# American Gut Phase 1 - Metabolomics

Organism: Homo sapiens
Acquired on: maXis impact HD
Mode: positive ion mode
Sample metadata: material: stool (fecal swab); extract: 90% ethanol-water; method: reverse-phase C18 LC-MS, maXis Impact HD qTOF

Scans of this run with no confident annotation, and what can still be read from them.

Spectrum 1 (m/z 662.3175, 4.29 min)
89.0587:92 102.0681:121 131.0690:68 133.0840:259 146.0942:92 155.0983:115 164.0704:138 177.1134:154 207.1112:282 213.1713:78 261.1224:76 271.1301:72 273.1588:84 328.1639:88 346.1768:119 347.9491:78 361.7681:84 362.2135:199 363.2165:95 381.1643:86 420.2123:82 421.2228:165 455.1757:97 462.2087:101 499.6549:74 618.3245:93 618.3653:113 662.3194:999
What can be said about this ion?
Precursor loses CO2 to 618.3245. Low-mass fragments fit 89.0587 C4H9O2+. Commonly read as 89.0587 (polyethylene glycol unit), though other structures fit.

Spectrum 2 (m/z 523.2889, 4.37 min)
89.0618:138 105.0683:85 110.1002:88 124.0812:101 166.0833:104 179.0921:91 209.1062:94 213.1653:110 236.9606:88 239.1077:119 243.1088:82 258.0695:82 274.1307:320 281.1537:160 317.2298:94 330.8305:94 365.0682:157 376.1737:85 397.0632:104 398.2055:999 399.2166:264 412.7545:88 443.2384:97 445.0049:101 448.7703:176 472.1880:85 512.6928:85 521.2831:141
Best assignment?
Unknown.

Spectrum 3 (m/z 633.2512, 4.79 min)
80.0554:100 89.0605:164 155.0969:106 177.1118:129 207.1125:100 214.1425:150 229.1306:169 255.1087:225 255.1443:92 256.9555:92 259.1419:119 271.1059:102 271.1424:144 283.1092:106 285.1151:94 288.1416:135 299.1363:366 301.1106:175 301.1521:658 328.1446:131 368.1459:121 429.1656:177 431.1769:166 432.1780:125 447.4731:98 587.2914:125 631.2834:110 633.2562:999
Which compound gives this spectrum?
Low-mass fragments fit 89.0605 C4H9O2+. Commonly read as 89.0605 (polyethylene glycol unit), though other structures fit.

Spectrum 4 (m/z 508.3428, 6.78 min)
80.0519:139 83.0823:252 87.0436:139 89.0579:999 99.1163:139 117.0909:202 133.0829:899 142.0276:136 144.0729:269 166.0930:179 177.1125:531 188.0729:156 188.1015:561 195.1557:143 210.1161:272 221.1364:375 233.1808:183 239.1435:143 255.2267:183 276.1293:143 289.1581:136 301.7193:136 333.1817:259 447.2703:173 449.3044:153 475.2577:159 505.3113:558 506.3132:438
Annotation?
Low-mass fragments fit 99.1163 C7H15+, 87.0436 C4H7O2+.

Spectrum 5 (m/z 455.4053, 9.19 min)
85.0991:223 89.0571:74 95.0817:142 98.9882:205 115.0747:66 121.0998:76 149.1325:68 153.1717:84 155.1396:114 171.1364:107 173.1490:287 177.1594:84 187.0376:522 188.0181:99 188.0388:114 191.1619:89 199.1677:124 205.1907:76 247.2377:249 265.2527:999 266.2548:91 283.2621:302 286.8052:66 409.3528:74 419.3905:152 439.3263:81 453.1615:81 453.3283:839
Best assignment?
Low-mass fragments fit 149.1325 C11H17+.
